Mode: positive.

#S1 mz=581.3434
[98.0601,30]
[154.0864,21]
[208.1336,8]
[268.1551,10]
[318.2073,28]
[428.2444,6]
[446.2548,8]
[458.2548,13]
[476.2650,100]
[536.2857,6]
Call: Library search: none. Formula: undetermined. By mass alone: 154.0864 C8H12NO2+, 98.0601 C5H8NO+. RT 7.1 min.

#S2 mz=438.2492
[98.0601,100] <C5H8NO+>
[105.0700,20] <C8H9+>
[110.0965,22] <C7H12N+>
[128.1071,38] <C7H14NO+>
[145.1014,35] <C11H13+>
[154.0864,41] <C8H12NO2+>
[159.1171,27] <C12H15+>
[316.2278,46] <C20H30NO2+>
[360.2173,61] <C21H30NO4+ loss of C2H6O3>
[378.2284,45] <C21H32NO5+ loss of C2H4O2>
Call: Ion C23H36NO7+, likely [M+H]+ of C23H35NO7; structure open. RT 7.2 min.

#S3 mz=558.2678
[98.0597,24] <C5H8NO+>
[270.1466,9] <C15H21NNaO2+>
[318.2065,29] <C19H28NO3+>
[340.1884,36] <C19H27NNaO3+>
[400.2097,26] <C21H31NNaO5+>
[428.2048,75]
[476.2637,8]
[480.2369,7]
[498.2460,71] <C26H37NNaO7+ loss of C2H4O2>
[558.2670,100] <C28H41NNaO9+ (precursor)>
Call: [M+Na]+ of C28H41NO9; a weak lead is Thailanstatin A, CC(=O)OC(C)C=CC(=O)NC1CC(C)C(CC=C(C)C=CC2OC(CC(=O)O)CC3(CO3)C2O)OC1C or something close to it. RT 7.4 min.
Candidates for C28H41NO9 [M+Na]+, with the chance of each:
Thailanstatin A, CC(=O)OC(C)C=CC(=O)NC1CC(C)C(CC=C(C)C=CC2OC(CC(=O)O)CC3(CO3)C2O)OC1C: 0.23
CC(=O)OC(C)C=CC(=O)NC1CCC(CC=C(C)C=CC2OC(CC(=O)CO)CC3(CO3)C2O)OC1C: 0.05
CC(=O)OC(C)C=CC(=O)NC1CC(C)C(CC=C(C)C=CC2CC3(CO3)CC(O)(CC(=O)O)O2)OC1C: 0.04
none of these: 0.68

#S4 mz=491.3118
[98.0599,54] <C5H8NO+>
[110.0962,34] <C7H12N+>
[125.0960,29] <C8H13O+>
[128.1069,43] <C7H14NO+>
[154.0862,29] <C8H12NO2+>
[208.1334,100] <C12H18NO2+>
[234.1492,37] <C14H20NO2+>
[268.1547,53] <C14H22NO4+>
[431.2867,33]
[491.3117,88] <C27H43N2O6+ (precursor)>
Call: [M+H]+ of C27H42N2O6; a weak lead is CC(=O)OC(C)C=CC(=O)NC1CC(C)C(CC=C(C)C=CC2CC3(CO3)CC(CN)O2)OC1C or something close to it. RT 7.0 min.
Candidates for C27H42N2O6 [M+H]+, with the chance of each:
CC(=O)OC(C)C=CC(=O)NC1CC(C)C(CC=C(C)C=CC2CC3(CO3)CC(CN)O2)OC1C: 0.10
none of these: 0.90

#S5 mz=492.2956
[98.0598,100] <C5H8NO+>
[99.0437,30] <C5H7O2+>
[99.0631,31]
[154.0861,27] <C8H12NO2+>
[155.0894,16]
[397.2578,33] <C22H37O6+ loss of C5H5NO>
[415.2628,18]
[431.2638,19]
[432.2668,14]
[433.2705,94]
Call: Tentative composition C27H42NO7+. RT 7.4 min.
Candidates, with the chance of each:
CC(=O)OC(C)C=CC(=O)NC1CC(C)C(CC=C(C)C=CC2OCCC3(OC3C)C2O)OC1C as [M+H]+: 0.15
CC(=O)OC(C)C=CC(=O)NC1CC(C)C(CC=C(C)C=CC2OC(C)CC3(CO3)C2O)OC1C as [M+H]+: 0.07
Ajugacumbin A, CC=C(C)C(=O)OCC12C(OC(C)=O)CC(C)C(C)(CCC3=CC(=O)OC3)C1CCCC21CO1 as [M+NH4]+: 0.07
CC(=O)OC(C)C=CC(=O)NC1CCC(CC=C(C)C=CC2OC(C)(C)CC3(CO3)C2O)OC1C as [M+H]+: 0.06
CC(=O)OCC=CC(=O)NC1CC(C)C(CC=C(C)C=CC2OC(C)(C)CC3(CO3)C2O)OC1C as [M+H]+: 0.03
none of these: 0.62

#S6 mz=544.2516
[98.0600,100] <C5H8NO+>
[128.1071,20] <C7H14NO+>
[154.0865,57] <C8H12NO2+>
[208.1338,28] <C12H18NO2+>
[411.2440,36]
[412.2508,20]
[446.2562,28]
[484.2303,28] <C25H35NNaO7+ loss of C2H4O2>
[484.2722,49]
[544.2529,31] <C27H39NNaO9+ (precursor)>
Call: Ion C27H39NNaO9+, likely [M+Na]+ of C27H39NO9; structure open. This scan alone may not settle the call. RT 7.2 min.

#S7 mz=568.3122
[98.0599,27] <C5H8NO+>
[99.0439,14] <C5H7O2+>
[170.1176,17] <C9H16NO2+>
[208.1334,26] <C12H18NO2+>
[250.1441,44] <C14H20NO3+>
[268.1547,22] <C14H22NO4+>
[334.2014,14] <C19H28NO4+>
[458.2539,18] <C26H36NO6+>
[476.2643,100] <C26H38NO7+ loss of C3H8O3>
[536.2852,17] <C28H42NO9+ loss of CH4O>
Call: Ion C29H46NO10+, likely [M+H]+ of C29H45NO10; structure open. RT 7.0 min.

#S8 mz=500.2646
[84.0806,22] <C5H10N+>
[98.0599,100] <C5H8NO+>
[99.0440,21] <C5H7O2+>
[128.1069,26] <C7H14NO+>
[154.0863,77] <C8H12NO2+>
[155.0894,32]
[162.0915,58] <C10H12NO+>
[326.1836,24]
[344.1954,34]
[441.2483,34]
Call: Tentative composition C28H38NO7+. RT 7.2 min.
Candidates, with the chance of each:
Thailanstatin A, CC(=O)OC(C)C=CC(=O)NC1CC(C)C(CC=C(C)C=CC2OC(CC(=O)O)CC3(CO3)C2O)OC1C as [M+H-2H2O]+: 0.10
CC(=O)OC(C)C=CC(=O)NC1CC(C)C(CC=C(C)C=CC2CC3(CO3)CC(=CC(=O)O)O2)OC1C as [M+H-H2O]+: 0.04
none of these: 0.86

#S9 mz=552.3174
[98.0599,53] <C5H8NO+>
[99.0439,39] <C5H7O2+>
[154.0862,33] <C8H12NO2+>
[208.1334,14] <C12H18NO2+>
[268.1546,17] <C14H22NO4+>
[316.2275,36] <C20H30NO2+>
[398.2694,16] <C25H36NO3+>
[442.2590,27] <C26H36NO5+>
[460.2690,55] <C26H38NO6+ loss of C3H8O3>
[492.2949,100] <C27H42NO7+ loss of C2H4O2>
Call: [M+H]+ of C29H45NO9; a weak lead is COC(=O)CC1CC(C)(O)C(O)C(C=CC(C)=CCC2OC(C)C(NC(=O)C=CC(C)OC(C)=O)CC2C)O1 or something close to it. RT 7.4 min.

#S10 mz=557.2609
[84.0807,83] <C5H10N+>
[129.1022,12] <C6H13N2O+>
[224.0920,100] <C11H14NO4+>
[307.1658,34] <C16H23N2O4+>
[317.1503,6] <C17H21N2O4+>
[334.1768,6] <C17H24N3O4+>
[421.2455,6] <C21H33N4O5+>
[470.1928,25] <C24H28N3O7+ loss of C4H9NO>
[488.2030,18] <C24H30N3O8+ loss of C4H7N>
[557.2611,6] <C28H37N4O8+ (precursor)>
Call: Ion C28H37N4O8+, likely [M+H]+ of C28H36N4O8; structure open. RT 7.1 min.

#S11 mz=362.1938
[98.0601,51] <C5H8NO+>
[107.0856,12] <C8H11+>
[109.1013,14] <C8H13+>
[154.0864,15] <C8H12NO2+>
[208.1337,15] <C12H18NO2+>
[232.1315,35] <C12H19NNaO2+>
[262.1807,15] <C16H24NO2+>
[280.1915,79] <C16H26NO3+ loss of C2H3NaO2>
[302.1735,80] <C16H25NNaO3+ loss of C2H4O2>
[362.1942,100] <C18H29NNaO5+ (precursor)>
Call: Ion C18H29NNaO5+, likely [M+Na]+ of C18H29NO5; structure open. Another ion of the same compound would help confirm this. RT 7.5 min.

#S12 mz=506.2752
[98.0600,64] <C5H8NO+>
[99.0440,22] <C5H7O2+>
[107.0855,18] <C8H11+>
[119.0855,20] <C9H11+>
[154.0863,26] <C8H12NO2+>
[161.1325,52] <C12H17+>
[178.1593,22] <C12H20N+>
[318.2066,23] <C19H28NO3+>
[348.2171,25] <C20H30NO4+>
[446.2538,100] <C25H36NO6+ loss of C2H4O2>
Call: Ion C27H40NO8+, likely [M+H]+ of C27H39NO8; structure open. RT 7.1 min.

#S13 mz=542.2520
[98.0601,100] <C5H8NO+>
[99.0441,15] <C5H7O2+>
[110.0965,19] <C7H12N+>
[128.1070,22] <C7H14NO+>
[154.0864,63] <C8H12NO2+>
[208.1335,24] <C12H18NO2+>
[268.1549,21] <C14H22NO4+>
[332.2226,24] <C20H30NO3+>
[446.2540,88] <C25H36NO6+ loss of C3H5KO>
[482.2324,60] <C26H37KNO5+ loss of C2H4O2>
Call: Tentative composition C28H41KNO7+. Another ion of the same compound would help confirm this. RT 7.5 min.

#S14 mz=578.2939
[340.1881,20] <C19H27NNaO3+>
[354.2037,49] <C20H29NNaO3+>
[414.2254,32] <C22H33NNaO5+>
[426.2258,11]
[428.2407,25] <C23H35NNaO5+>
[444.2353,20] <C23H35NNaO6+>
[500.2617,40]
[518.2722,92] <C26H41NNaO8+ loss of C2H4O2>
[560.2839,18] <C28H43NNaO9+ loss of H2O>
[578.2938,100] <C28H45NNaO10+ (precursor)>
Call: [M+Na]+ of C28H45NO10; a weak lead is CCC(=O)OC(C)C=CC(=O)NC1CC(C)C(CC=C(C)C=CC2OC(C)(O)C(O)C(O)(CO)C2O)OC1C or something close to it. RT 7.1 min.
Candidates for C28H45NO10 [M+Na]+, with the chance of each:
CCC(=O)OC(C)C=CC(=O)NC1CC(C)C(CC=C(C)C=CC2OC(C)(O)C(O)C(O)(CO)C2O)OC1C: 0.16
none of these: 0.84

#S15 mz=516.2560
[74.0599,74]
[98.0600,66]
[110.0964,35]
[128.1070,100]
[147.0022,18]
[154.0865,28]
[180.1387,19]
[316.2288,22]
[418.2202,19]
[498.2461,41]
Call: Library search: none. Formula candidates: C23H38N3O10+ (87% of fragment height). The first would be C23H37N3O10 as [M+H]+. Assuming C23H38N3O10+: assigned ions: 498.2461 C23H36N3O9+, 180.1387 C11H18NO+, 154.0865 C8H12NO2+, 128.1070 C7H14NO+, 110.0964 C7H12N+, 98.0600 C5H8NO+, 74.0599 C3H8NO+. Precursor loses H2O to 498.2461. RT 7.1 min.

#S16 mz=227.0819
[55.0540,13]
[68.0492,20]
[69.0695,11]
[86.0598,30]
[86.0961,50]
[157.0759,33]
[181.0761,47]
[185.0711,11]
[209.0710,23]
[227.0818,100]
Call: Composition C13H11N2O2+; not identified further. Possibly formed in the source. RT 7.0 min.

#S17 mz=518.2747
[98.0601,100] <C5H8NO+>
[99.0441,37] <C5H7O2+>
[110.0965,50] <C7H12N+>
[128.1070,64] <C7H14NO+>
[154.0864,85] <C8H12NO2+>
[155.0896,30]
[268.1543,23] <C14H22NO4+>
[379.2333,25] <C18H35O8+>
[441.2474,25] <C23H37O8+ loss of C5H3N>
[459.2579,91]
Call: [M+H-H2O]+ of C28H41NO9; a weak lead is Thailanstatin A, CC(=O)OC(C)C=CC(=O)NC1CC(C)C(CC=C(C)C=CC2OC(CC(=O)O)CC3(CO3)C2O)OC1C or something close to it. RT 7.2 min.

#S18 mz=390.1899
[95.0852,13] <C7H11+>
[98.0597,100] <C5H8NO+>
[107.0852,18] <C8H11+>
[135.0800,12] <C9H11O+>
[137.0959,12] <C9H13O+>
[175.1116,21] <C12H15O+>
[260.1258,60]
[308.1862,63] <C17H26NO4+ loss of C4H2O2>
[330.1679,70]
[390.1900,66] <C21H28NO6+ (precursor)>
Call: Tentative composition C21H28NO6+. RT 7.1 min.

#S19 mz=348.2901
[91.0543,100] <C7H7+>
[98.0602,16] <C5H8NO+>
[136.0621,5]
[256.2284,26]
[348.2918,33] <C22H38NO2+ (precursor)>
Call: Ion C22H38NO2+, likely [M]+ of C22H38NO2; structure open. RT 7.5 min.
Candidates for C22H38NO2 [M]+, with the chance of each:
C[N+](C)(CCCCCCCCCCCCC(=O)O)Cc1ccccc1 (in silico): 0.14
none of these: 0.86

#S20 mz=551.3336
[98.0600,69] <C5H8NO+>
[110.0964,18] <C7H12N+>
[128.1069,23] <C7H14NO+>
[154.0863,65] <C8H12NO2+>
[208.1333,19] <C12H18NO2+>
[268.1547,34] <C14H22NO4+>
[318.2065,73] <C19H28NO3+>
[410.2328,100]
[428.2433,71]
[446.2534,40] <C25H36NO6+>
Call: Ion C29H47N2O8+, likely [M+NH4]+ of C29H43NO8; structure open. RT 7.5 min.
Candidates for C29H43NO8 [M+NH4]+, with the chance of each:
CC(=O)OC(C)C=CC(=O)NC1CC(C)C(CC=C(C)C=CC2OC(CC(=O)O)CC3(CC3)C2O)OC1C: 0.10
CC(=O)CC1CC2(CO2)C(O)C(C=CC(C)=CCC2OC(C)C(NC(=O)C=CC(C)OC(C)=O)CC2C)O1: 0.03
CC(=O)OC(C)C=CC(=O)NC1CC(C)C(CC=C(C)C=CC2CC3(CC(CC(=O)O)O2)OC3C)OC1C: 0.03
none of these: 0.84

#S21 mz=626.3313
[116.0706,35] <C5H10NO2+>
[183.1493,100] <C10H19N2O+>
[188.0467,6]
[206.0562,19] <C9H8N3O3+>
[211.1444,72] <C11H19N2O2+>
[229.1550,7] <C11H21N2O3+>
[273.1351,87] <C14H17N4O2+>
[301.1299,62] <C15H17N4O3+>
[326.2077,37]
[398.1833,25]
Call: Ion C31H44N7O7+, likely [M+H]+ of C31H43N7O7; structure open. RT 7.6 min.

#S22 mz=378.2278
[81.0695,19] <C6H9+>
[93.0695,11] <C7H9+>
[98.0596,100] <C5H8NO+>
[107.0851,13] <C8H11+>
[121.1008,12] <C9H13+>
[145.1008,27] <C11H13+>
[154.0858,12] <C8H12NO2+>
[159.1165,12] <C12H15+>
[208.1331,13] <C12H18NO2+>
[318.2065,58] <C19H28NO3+ loss of C2H4O2>
Call: Ion C21H32NO5+, likely [M+H]+ of C21H31NO5; structure open. RT 7.2 min.
Candidates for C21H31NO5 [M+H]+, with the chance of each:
CC(=O)OC(C)C=CC(=O)NC1CC(C)C(CC=C(C)C=CC=O)OC1C (in silico): 0.18
none of these: 0.82

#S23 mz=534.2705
[98.0602,79] <C5H8NO+>
[99.0442,13] <C5H7O2+>
[110.0967,16] <C7H12N+>
[128.1073,17] <C7H14NO+>
[154.0867,48] <C8H12NO2+>
[208.1340,18] <C12H18NO2+>
[268.1559,15]
[318.2080,15]
[458.2559,13]
[476.2660,100] <C26H38NO7+ loss of C2H2O2>
Call: Ion C28H40NO9+, likely [M+H]+ of C28H39NO9; structure open. RT 7.1 min.

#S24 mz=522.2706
[98.0600,71] <C5H8NO+>
[110.0964,38] <C7H12N+>
[128.1069,58] <C7H14NO+>
[154.0862,60] <C8H12NO2+>
[180.1383,36] <C11H18NO+>
[208.1331,23] <C12H18NO2+>
[268.1543,23] <C14H22NO4+>
[316.2266,27] <C20H30NO2+>
[444.2382,18] <C25H34NO6+ loss of C2H6O3>
[462.2468,100] <C25H36NO7+ loss of C2H4O2>
Call: Ion C27H40NO9+, likely [M+H]+ of C27H39NO9; structure open. RT 7.5 min.

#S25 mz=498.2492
[98.0599,100] <C5H8NO+>
[99.0439,25] <C5H7O2+>
[105.0334,22] <C7H5O+>
[128.1069,21] <C7H14NO+>
[139.0389,17] <C7H7O3+>
[145.1013,18] <C11H13+>
[154.0863,99] <C8H12NO2+>
[428.2065,20] <C24H30NO6+ loss of C2H7NaO>
[438.2294,20] <C26H32NO5+ loss of H5NaO2>
[498.2477,42] <C26H37NNaO7+ (precursor)>
Call: Tentative composition C26H37NNaO7+. Another ion of the same compound would help confirm this. RT 7.1 min.

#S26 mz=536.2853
[98.0596,65] <C5H8NO+>
[99.0437,11] <C5H7O2+>
[99.0630,14]
[110.0960,12] <C7H12N+>
[128.1066,13] <C7H14NO+>
[154.0859,36] <C8H12NO2+>
[155.0890,15]
[319.2095,11]
[459.2581,13] <C23H39O9+ loss of C5H3N>
[477.2674,100]
Call: Composition C28H42NO9+; not identified further. RT 7.2 min.

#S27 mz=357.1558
[159.0917,46] <C10H11N2+>
[184.0870,45] <C11H10N3+>
[186.1026,65] <C11H12N3+>
[202.0975,13] <C11H12N3O+>
[214.0977,55] <C12H12N3O+>
[257.1034,100] <C13H13N4O2+>
[258.0874,70] <C13H12N3O3+ loss of C5H9NO>
[283.0829,48] <C14H11N4O3+ loss of C4H10O>
[301.0934,86] <C14H13N4O4+ loss of C4H8>
[357.1553,51] <C18H21N4O4+ (precursor)>
Call: Ion C18H21N4O4+, likely [M+H]+ of C18H20N4O4; structure open. RT 7.1 min.
Candidates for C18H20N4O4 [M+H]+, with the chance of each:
CCCCOC(=O)Cn1c2nc(=O)[nH]c(=O)c-2nc2cc(C)c(C)cc21 (in silico): 0.14
none of these: 0.86

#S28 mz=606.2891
[98.0595,9] <C5H8NO+>
[266.1750,7] <C15H24NO3+>
[288.1571,10] <C15H23NNaO3+>
[334.1624,28] <C16H25NNaO5+>
[336.2168,8] <C19H30NO4+>
[348.1780,17] <C17H27NNaO5+>
[358.1988,44] <C19H29NNaO4+>
[418.2207,100]
[514.2399,8] <C26H37NNaO8+ loss of C3H8O3>
[606.2893,6] <C29H45NNaO11+ (precursor)>
Call: Ion C29H45NNaO11+, likely [M+Na]+ of C29H45NO11; structure open. Another ion of the same compound would help confirm this. RT 7.2 min.

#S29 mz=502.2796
[98.0600,100] <C5H8NO+>
[99.0439,16] <C5H7O2+>
[107.0855,12] <C8H11+>
[110.0964,27] <C7H12N+>
[128.1070,32] <C7H14NO+>
[154.0864,48] <C8H12NO2+>
[159.1171,15] <C12H15+>
[180.1386,13] <C11H18NO+>
[208.1337,22] <C12H18NO2+>
[442.2607,56] <C26H36NO5+ loss of C2H4O2>
Call: [M+H-H2O]+ of C28H41NO8; a weak lead is CC(=O)OC(C)C=CC(=O)NC1CC(C)C(CC=C(C)C=CC2OC(CC=O)CC3(CO3)C2O)OC1C or something close to it. RT 7.6 min.
Candidates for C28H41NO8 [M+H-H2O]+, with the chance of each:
Thailanstatin D, CC(=O)OC(C)C=CC(=O)NC1CC(C)C(CC=C(C)C=CC2CC3(CO3)CC(CC(=O)O)O2)OC1C: 0.19
CC(=O)OC(C)C=CC(=O)NC1CC(C)C(CC=C(C)C=CC2OC(CC=O)CC3(CO3)C2O)OC1C: 0.07
Spliceostatin D, C=C1CC(CC(=O)O)OC(C=CC(C)=CCC2OC(C)C(NC(=O)C=CC(C)OC(C)=O)CC2C)C1O: 0.06
none of these: 0.68

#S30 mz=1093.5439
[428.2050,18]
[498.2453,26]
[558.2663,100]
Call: Composition C56H82N2NaO18+; not identified further. Another ion of the same compound would help confirm this. Much of the strong signal is not assigned to this ion. RT 7.2 min.

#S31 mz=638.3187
[84.0807,17] <C5H10N+>
[152.1070,33] <C9H14NO+>
[206.0815,10] <C11H12NO3+>
[223.1080,20] <C11H15N2O3+>
[289.1190,19] <C15H17N2O4+>
[306.1819,10] <C16H24N3O3+>
[351.2030,46] <C17H27N4O4+>
[487.2187,100] <C24H31N4O7+>
[502.3026,11] <C26H40N5O5+>
[638.3183,17] <C33H44N5O8+ (precursor)>
Call: Ion C33H44N5O8+, likely [M+H]+ of C33H43N5O8; structure open. RT 7.2 min.

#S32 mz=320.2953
[91.0542,100] <C7H7+>
[95.0856,7] <C7H11+>
[97.0647,9] <C6H9O+>
[98.0600,44] <C5H8NO+>
[107.0857,8] <C8H11+>
[111.0441,18]
[119.0855,7] <C9H11+>
[121.1014,8] <C9H13+>
[228.2333,27]
[320.2964,29] <C21H38NO+ (precursor)>
Call: [M]+ of C21H38NO; a weak lead is benzyl-(12-hydroxydodecyl)-dimethylazanium, C[N+](C)(CCCCCCCCCCCCO)Cc1ccccc1 or something close to it. Class: Benzene and substituted derivatives. RT 7.1 min.
Candidates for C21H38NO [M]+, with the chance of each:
benzyl-(12-hydroxydodecyl)-dimethylazanium, C[N+](C)(CCCCCCCCCCCCO)Cc1ccccc1: 0.23
none of these: 0.77

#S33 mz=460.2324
[79.0541,6] <C6H7+>
[98.0601,27] <C5H8NO+>
[208.0643,6]
[302.0939,9]
[316.2292,6]
[317.2322,44] <C17H33O5+>
[338.2103,9]
[339.2136,65] <C17H32NaO5+>
[399.2357,100]
[437.0839,7]
Call: Ion C23H35NNaO7+, likely [M+Na]+ of C23H35NO7; structure open. Another ion of the same compound would help confirm this. RT 7.2 min.

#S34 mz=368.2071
[95.0855,18] <C7H11+>
[98.0601,100] <C5H8NO+>
[107.0855,24] <C8H11+>
[109.1012,9] <C8H13+>
[133.1013,10] <C10H13+>
[135.0805,19] <C9H11O+>
[137.0962,14] <C9H13O+>
[147.1169,14] <C11H15+>
[175.1120,28] <C12H15O+>
[308.1860,63] <C17H26NO4+ loss of C2H4O2>
Call: Ion C19H30NO6+, likely [M+H]+ of C19H29NO6; structure open. RT 7.1 min.
Candidates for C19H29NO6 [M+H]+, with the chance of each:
CC(=O)OC(C)C=CC(=O)NC1CC(C)C(CC=C(C)C(=O)O)OC1C (in silico): 0.14
none of these: 0.86

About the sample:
Sample origin: Burkholderia
MS platform: Orbitrap ID-X
Preparation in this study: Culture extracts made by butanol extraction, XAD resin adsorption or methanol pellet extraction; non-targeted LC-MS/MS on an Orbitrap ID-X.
Extract: butanol
Method: Orbitrap ID-X LC-MS/MS
Medium: M9
Title: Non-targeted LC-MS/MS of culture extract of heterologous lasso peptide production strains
Keywords: Lasso Peptides, Heterologous Production, Natural Products
Accession: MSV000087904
